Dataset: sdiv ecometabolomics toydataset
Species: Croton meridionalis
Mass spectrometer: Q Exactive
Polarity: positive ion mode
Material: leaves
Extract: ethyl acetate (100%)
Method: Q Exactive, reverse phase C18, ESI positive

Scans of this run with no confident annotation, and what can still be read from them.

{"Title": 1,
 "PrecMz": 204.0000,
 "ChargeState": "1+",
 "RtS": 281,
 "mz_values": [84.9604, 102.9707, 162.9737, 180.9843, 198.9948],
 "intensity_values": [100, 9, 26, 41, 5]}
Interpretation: Reads as inorganic or metal-containing ion.

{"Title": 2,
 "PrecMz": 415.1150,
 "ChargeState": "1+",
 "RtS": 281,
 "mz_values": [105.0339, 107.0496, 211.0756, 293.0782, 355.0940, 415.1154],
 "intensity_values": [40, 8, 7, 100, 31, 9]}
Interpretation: Precursor loses C2H4O2 to 355.0940. Fragments with one fitting formula: 107.0496 C7H7O+. Ranked ion formulas (unconfirmed): C18H24O9P+ (score 0.36, explains 93%); C20H19N2O8+ (score 0.25, explains 93%); C23H20NaO6+ (score 0.16, explains 93%).

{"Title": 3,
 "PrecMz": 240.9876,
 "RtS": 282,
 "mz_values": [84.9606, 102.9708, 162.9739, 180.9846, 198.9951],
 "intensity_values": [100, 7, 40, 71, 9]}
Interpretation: Reads as inorganic or metal-containing ion.

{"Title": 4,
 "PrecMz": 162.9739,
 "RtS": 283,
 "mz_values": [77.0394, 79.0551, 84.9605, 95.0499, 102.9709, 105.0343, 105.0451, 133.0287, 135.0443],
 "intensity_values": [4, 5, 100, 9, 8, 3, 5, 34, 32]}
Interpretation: Probably not a sample metabolite as such: calcium adduct ion, CaC3H7O3S+.

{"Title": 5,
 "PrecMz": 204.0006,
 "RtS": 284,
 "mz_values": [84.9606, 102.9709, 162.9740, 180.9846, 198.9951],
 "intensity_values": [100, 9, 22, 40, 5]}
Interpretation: Reads as inorganic or metal-containing ion.

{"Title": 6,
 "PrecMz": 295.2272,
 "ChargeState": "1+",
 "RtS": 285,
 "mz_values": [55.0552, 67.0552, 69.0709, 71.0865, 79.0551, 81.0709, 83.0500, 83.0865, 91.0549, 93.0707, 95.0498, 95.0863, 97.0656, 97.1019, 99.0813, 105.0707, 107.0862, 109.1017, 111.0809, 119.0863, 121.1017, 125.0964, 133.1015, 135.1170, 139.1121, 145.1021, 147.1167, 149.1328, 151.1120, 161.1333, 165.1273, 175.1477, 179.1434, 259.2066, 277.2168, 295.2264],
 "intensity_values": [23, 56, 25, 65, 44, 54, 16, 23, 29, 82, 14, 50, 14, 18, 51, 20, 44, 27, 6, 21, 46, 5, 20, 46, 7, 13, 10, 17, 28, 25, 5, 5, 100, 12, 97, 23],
 "annotation": ["C4H7+", "C5H7+", "C5H9+", "C5H11+", "C6H7+", "C6H9+", "C5H7O+", "C6H11+", "C7H7+", "C7H9+", "C6H7O+", "C7H11+", "C6H9O+ (loss of C12H22O2)", "C7H13+ (loss of C11H18O3)", "C6H11O+ (loss of C12H20O2)", "C8H9+ (loss of C10H22O3)", "C8H11+ (loss of C10H20O3)", "C8H13+ (loss of C10H18O3)", "C7H11O+ (loss of C11H20O2)", "C9H11+ (loss of C9H20O3)", "C9H13+ (loss of C9H18O3)", "C8H13O+ (loss of C10H18O2)", "C10H13+ (loss of C8H18O3)", "C10H15+ (loss of C8H16O3)", "C9H15O+ (loss of C9H16O2)", "C11H13+ (loss of C7H18O3)", "C11H15+ (loss of C7H16O3)", "C11H17+ (loss of C7H14O3)", "C10H15O+ (loss of C8H16O2)", "C12H17+ (loss of C6H14O3)", "C11H17O+ (loss of C7H14O2)", "", "C12H19O+ (loss of C6H12O2)", "C18H27O+ (loss of 2 H2O)", "C18H29O2+ (loss of H2O)", "C18H31O3+ (precursor)"]}
Interpretation: A weak lead: FA 18:3;O, C18H30O3, [M+H]+.

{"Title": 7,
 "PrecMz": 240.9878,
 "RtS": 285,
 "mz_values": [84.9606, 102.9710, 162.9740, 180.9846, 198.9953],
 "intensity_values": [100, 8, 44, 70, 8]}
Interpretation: Reads as inorganic or metal-containing ion.

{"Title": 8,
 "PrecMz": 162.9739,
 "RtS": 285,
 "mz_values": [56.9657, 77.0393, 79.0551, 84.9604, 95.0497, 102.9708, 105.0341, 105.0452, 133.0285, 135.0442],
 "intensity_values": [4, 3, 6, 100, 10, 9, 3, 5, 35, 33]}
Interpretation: Probably not a sample metabolite as such: calcium adduct ion, CaC3H7O3S+.

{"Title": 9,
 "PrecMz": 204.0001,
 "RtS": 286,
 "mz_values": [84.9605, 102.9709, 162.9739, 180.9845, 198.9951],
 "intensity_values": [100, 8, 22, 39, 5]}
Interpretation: Reads as inorganic or metal-containing ion.

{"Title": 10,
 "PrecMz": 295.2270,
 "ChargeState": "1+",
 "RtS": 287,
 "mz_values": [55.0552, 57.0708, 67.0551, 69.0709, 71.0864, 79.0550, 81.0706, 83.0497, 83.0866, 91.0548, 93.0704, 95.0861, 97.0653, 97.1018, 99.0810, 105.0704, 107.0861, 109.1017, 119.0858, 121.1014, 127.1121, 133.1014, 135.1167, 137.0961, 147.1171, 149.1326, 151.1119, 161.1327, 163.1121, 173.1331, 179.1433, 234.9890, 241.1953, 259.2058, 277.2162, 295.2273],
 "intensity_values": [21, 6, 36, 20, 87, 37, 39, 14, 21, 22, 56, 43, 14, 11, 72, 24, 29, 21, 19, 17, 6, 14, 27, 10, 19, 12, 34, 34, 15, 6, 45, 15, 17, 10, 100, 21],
 "annotation": ["C4H7+", "C4H9+", "C5H7+", "C5H9+", "C5H11+", "C6H7+", "C6H9+", "C5H7O+", "C6H11+", "C7H7+", "C7H9+", "C7H11+", "C6H9O+ (loss of C12H22O2)", "C7H13+ (loss of C11H18O3)", "C6H11O+ (loss of C12H20O2)", "C8H9+ (loss of C10H22O3)", "C8H11+ (loss of C10H20O3)", "C8H13+ (loss of C10H18O3)", "C9H11+ (loss of C9H20O3)", "C9H13+ (loss of C9H18O3)", "C8H15O+ (loss of C10H16O2)", "C10H13+ (loss of C8H18O3)", "C10H15+ (loss of C8H16O3)", "C9H13O+ (loss of C9H18O2)", "C11H15+ (loss of C7H16O3)", "C11H17+ (loss of C7H14O3)", "C10H15O+ (loss of C8H16O2)", "C12H17+ (loss of C6H14O3)", "C11H15O+ (loss of C7H16O2)", "", "C12H19O+ (loss of C6H12O2)", "", "C18H25+ (loss of 3 H2O)", "C18H27O+ (loss of 2 H2O)", "C18H29O2+ (loss of H2O)", "C18H31O3+ (precursor)"]}
Interpretation: A weak lead: FA 18:3;O, C18H30O3, [M+H]+.

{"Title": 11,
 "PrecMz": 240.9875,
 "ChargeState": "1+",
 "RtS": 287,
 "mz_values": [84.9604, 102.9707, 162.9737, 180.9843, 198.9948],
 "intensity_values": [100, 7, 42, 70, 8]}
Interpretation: Reads as inorganic or metal-containing ion.

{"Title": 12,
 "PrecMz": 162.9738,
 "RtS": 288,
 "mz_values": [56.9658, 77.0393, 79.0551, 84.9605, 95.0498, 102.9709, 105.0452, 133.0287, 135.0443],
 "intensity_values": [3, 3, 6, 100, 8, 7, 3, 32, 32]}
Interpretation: Probably not a sample metabolite as such: calcium adduct ion, CaC3H7O3S+.

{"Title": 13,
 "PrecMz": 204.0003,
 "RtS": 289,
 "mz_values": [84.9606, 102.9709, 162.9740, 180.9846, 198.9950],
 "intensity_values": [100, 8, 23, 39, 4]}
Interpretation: Reads as inorganic or metal-containing ion.

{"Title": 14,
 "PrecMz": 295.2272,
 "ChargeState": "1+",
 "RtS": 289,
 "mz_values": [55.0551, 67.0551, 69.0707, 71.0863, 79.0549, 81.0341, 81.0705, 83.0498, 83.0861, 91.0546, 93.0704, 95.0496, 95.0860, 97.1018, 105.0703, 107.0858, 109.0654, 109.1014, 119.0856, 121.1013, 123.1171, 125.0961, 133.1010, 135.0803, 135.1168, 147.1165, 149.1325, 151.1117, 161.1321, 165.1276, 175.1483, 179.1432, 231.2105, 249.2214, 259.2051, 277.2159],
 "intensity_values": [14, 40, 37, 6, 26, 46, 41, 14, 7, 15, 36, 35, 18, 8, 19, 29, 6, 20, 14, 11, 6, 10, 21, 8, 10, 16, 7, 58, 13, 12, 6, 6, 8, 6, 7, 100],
 "annotation": ["C4H7+", "C5H7+", "C5H9+", "C5H11+", "C6H7+", "C5H5O+", "C6H9+", "C5H7O+", "C6H11+", "C7H7+", "C7H9+", "C6H7O+", "C7H11+", "C7H13+ (loss of C11H18O3)", "C8H9+ (loss of C10H22O3)", "C8H11+ (loss of C10H20O3)", "C7H9O+ (loss of C11H22O2)", "C8H13+ (loss of C10H18O3)", "C9H11+ (loss of C9H20O3)", "C9H13+ (loss of C9H18O3)", "C9H15+ (loss of C9H16O3)", "C8H13O+ (loss of C10H18O2)", "C10H13+ (loss of C8H18O3)", "C9H11O+ (loss of C9H20O2)", "C10H15+ (loss of C8H16O3)", "C11H15+ (loss of C7H16O3)", "C11H17+ (loss of C7H14O3)", "C10H15O+ (loss of C8H16O2)", "", "C11H17O+ (loss of C7H14O2)", "C13H19+ (loss of C5H12O3)", "C12H19O+ (loss of C6H12O2)", "C17H27+ (loss of CH2O2 + H2O)", "C17H29O+ (loss of CH2O2)", "", "C18H29O2+ (loss of H2O)"]}
Interpretation: A weak lead: FA 18:3;O, C18H30O3, [M+H]+.

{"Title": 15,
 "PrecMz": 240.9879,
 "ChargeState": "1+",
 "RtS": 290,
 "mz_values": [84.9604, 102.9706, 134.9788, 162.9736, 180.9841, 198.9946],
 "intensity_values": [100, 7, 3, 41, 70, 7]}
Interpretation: Reads as inorganic or metal-containing ion.
